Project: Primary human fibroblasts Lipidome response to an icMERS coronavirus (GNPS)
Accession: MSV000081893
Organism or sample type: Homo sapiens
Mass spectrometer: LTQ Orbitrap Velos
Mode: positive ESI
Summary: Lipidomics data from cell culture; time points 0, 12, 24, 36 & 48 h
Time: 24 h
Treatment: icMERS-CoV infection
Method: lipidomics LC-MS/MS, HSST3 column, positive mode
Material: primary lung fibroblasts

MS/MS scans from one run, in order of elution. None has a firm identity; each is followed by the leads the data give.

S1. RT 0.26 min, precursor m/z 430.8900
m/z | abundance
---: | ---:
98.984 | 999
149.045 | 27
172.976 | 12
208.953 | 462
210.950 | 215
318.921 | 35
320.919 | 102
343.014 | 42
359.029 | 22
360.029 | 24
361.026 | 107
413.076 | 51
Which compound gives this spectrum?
Likely inorganic or metal-containing ion.

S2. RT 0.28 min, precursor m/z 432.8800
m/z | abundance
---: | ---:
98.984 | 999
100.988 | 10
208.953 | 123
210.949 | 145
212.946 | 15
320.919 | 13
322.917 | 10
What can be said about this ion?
Likely inorganic or metal-containing ion.

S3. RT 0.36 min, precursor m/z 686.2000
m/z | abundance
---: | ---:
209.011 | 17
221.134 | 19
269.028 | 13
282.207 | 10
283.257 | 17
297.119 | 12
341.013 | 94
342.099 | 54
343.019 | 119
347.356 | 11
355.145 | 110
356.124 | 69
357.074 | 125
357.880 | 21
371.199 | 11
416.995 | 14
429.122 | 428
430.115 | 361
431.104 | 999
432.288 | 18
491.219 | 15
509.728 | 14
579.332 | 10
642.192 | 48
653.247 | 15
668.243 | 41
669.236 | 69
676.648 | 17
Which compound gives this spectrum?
Likely siloxane background ion. A better scan would help confirm this.

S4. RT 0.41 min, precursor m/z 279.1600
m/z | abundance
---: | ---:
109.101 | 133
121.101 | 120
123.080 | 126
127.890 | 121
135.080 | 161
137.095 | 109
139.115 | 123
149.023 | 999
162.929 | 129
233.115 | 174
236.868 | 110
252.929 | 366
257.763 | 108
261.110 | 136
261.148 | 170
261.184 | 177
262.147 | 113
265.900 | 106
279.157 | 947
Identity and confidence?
Assigned ions: 233.115 C14H17O3+, 149.023 C8H5O3+. C16H23O4+; most likely C16H22O4 as [M+H]+. No structure assigned.

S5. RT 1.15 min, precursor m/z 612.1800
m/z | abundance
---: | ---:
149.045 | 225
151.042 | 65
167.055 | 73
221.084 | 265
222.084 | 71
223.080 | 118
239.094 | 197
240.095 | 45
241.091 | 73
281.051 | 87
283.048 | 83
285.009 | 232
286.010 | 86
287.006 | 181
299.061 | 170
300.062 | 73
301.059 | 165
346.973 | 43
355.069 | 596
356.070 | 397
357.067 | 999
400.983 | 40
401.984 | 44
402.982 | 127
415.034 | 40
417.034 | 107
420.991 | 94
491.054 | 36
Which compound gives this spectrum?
Likely siloxane background ion. A better scan would help confirm this.

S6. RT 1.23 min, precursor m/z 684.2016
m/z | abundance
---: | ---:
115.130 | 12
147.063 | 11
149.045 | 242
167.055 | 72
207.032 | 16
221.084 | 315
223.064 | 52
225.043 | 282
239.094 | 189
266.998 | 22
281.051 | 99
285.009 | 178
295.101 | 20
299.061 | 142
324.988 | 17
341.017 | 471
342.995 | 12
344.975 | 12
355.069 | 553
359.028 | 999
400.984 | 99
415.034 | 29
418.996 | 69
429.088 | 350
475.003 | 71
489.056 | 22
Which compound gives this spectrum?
Likely siloxane background ion.

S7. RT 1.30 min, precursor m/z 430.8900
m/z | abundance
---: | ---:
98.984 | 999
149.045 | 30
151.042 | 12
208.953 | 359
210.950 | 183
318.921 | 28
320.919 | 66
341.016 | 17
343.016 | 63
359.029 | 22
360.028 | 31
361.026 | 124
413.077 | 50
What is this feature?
Likely inorganic or metal-containing ion.

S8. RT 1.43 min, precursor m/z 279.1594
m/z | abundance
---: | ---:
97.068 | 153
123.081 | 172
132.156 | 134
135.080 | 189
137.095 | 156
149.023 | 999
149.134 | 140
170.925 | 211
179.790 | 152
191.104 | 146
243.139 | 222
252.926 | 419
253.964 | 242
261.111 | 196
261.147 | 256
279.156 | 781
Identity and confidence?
C16H23O4+; most likely C16H22O4 as [M+H]+. No structure assigned.

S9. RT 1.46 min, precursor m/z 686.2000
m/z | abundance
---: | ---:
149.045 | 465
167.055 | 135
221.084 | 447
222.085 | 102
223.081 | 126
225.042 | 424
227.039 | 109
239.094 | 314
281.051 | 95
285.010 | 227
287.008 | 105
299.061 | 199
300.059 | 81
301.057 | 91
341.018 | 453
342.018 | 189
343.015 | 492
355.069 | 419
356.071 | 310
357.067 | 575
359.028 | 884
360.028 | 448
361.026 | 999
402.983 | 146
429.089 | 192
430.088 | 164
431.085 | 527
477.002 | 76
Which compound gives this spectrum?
Likely siloxane background ion.

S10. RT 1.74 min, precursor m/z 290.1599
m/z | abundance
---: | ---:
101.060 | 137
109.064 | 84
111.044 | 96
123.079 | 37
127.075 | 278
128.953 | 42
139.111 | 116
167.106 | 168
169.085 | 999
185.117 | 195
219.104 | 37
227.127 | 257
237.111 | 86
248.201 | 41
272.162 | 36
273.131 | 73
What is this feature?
C13H24NO6+; most likely C13H20O6 as [M+NH4]+. No structure assigned. A better scan would help confirm this.
Ranked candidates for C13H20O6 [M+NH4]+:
- 6,8-dioxotridecanedioic acid, O=C(O)CCCCC(=O)CC(=O)CCCCC(=O)O 4%
- CCC1CC(=O)OC(C)CC(=O)OC(C)CC(=O)O1 3%
- CC(C)(CC(=O)CC(=O)CC(C)(C)C(=O)O)C(=O)O (in silico) 3%
- other 90%

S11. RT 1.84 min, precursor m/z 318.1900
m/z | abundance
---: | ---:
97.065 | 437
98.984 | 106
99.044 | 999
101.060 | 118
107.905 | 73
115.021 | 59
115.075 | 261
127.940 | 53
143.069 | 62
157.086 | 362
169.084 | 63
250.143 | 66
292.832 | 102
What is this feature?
Peaks explained: 99.044 C5H7O2+, 97.065 C6H9O+. C15H28NO6+; most likely C15H24O6 as [M+NH4]+. No structure assigned.

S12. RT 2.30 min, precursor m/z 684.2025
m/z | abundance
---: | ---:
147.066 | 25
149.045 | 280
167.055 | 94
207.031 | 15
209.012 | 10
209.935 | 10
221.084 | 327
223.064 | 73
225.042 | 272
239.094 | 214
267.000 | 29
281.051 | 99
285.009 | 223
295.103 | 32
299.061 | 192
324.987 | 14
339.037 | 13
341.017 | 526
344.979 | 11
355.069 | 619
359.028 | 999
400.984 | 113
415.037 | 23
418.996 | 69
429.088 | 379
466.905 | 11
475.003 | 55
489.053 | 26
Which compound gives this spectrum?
Likely siloxane background ion.

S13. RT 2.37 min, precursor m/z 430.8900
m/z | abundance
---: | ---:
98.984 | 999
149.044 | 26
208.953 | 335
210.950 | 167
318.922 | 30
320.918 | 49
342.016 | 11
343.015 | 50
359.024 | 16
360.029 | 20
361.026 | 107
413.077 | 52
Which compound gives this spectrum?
Likely inorganic or metal-containing ion.

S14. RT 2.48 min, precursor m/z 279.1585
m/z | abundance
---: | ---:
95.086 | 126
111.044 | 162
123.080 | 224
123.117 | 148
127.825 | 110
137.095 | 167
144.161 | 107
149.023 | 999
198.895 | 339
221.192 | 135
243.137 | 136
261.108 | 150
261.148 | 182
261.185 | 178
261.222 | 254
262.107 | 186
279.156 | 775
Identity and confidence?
Fragment formulas: 261.148 C16H21O3+, 149.023 C8H5O3+, 137.095 C9H13O+, 123.080 C8H11O+. C16H23O4+; most likely C16H22O4 as [M+H]+. No structure assigned.

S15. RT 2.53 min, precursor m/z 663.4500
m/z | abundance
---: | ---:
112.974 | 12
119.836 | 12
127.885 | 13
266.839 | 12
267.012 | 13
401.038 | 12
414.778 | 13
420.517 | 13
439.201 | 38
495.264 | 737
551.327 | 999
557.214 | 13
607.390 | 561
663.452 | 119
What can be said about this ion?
Likely Tris(2,4-di-tert-butylphenyl)phosphate, CC(C)(C)c1ccc(OP(=O)(Oc2ccc(C(C)(C)C)cc2C(C)(C)C)Oc2ccc(C(C)(C)C)cc2C(C)(C)C)c(C(C)(C)C)c1 or a close isomer (C42H63O4P, [M+H]+).
Ranked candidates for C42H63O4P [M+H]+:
- Tris(2,4-di-tert-butylphenyl)phosphate, CC(C)(C)c1ccc(OP(=O)(Oc2ccc(C(C)(C)C)cc2C(C)(C)C)Oc2ccc(C(C)(C)C)cc2C(C)(C)C)c(C(C)(C)C)c1 40%
- tris(3,5-ditert-butylphenyl) phosphate, CC(C)(C)c1cc(OP(=O)(Oc2cc(C(C)(C)C)cc(C(C)(C)C)c2)Oc2cc(C(C)(C)C)cc(C(C)(C)C)c2)cc(C(C)(C)C)c1 4%
- other 56%

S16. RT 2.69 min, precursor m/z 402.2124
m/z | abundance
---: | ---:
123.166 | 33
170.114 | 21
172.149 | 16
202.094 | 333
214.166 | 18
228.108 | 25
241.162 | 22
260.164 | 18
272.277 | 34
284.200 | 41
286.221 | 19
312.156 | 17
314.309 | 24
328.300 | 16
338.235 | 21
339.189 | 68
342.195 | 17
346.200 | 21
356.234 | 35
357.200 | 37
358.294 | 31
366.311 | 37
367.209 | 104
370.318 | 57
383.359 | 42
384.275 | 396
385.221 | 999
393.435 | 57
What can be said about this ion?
Composition C19H32NO8+; not identified further. A better scan would help confirm this. Much of the strong signal is not assigned to this ion.

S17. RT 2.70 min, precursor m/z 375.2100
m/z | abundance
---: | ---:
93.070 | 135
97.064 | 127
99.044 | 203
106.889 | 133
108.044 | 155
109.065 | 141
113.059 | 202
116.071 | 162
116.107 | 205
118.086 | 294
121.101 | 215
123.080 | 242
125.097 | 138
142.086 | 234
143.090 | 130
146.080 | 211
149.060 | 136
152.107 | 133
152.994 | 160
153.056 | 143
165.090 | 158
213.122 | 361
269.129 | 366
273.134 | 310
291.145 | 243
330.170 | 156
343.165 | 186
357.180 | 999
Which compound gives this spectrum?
Ranked ion formulas (unconfirmed): C17H31N2O7+ (score 0.10, explains 94%). Low-mass fragments fit 146.080 C6H12NO3+, 118.086 C5H12NO2+, 116.071 C5H10NO2+.

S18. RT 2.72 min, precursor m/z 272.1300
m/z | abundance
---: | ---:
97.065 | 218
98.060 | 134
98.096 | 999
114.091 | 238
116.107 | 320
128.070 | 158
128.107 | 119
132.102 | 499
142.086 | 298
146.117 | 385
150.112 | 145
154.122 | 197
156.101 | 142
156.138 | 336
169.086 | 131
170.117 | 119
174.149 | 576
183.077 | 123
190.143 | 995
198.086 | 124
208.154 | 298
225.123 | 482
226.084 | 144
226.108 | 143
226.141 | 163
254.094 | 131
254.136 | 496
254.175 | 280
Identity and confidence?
Low-mass fragments fit 150.112 C6H16NO3+, 98.096 C6H12N+.

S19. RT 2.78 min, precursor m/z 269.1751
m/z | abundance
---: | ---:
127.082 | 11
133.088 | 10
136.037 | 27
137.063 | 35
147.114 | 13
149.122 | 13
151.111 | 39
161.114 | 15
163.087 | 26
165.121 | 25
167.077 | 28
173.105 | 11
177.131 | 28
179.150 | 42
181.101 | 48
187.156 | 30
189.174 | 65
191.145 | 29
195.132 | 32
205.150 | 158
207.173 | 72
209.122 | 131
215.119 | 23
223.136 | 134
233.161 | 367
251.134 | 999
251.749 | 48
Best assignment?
Composition C15H25O4+; not identified further. A better scan would help confirm this. Much of the strong signal is not assigned to this ion.
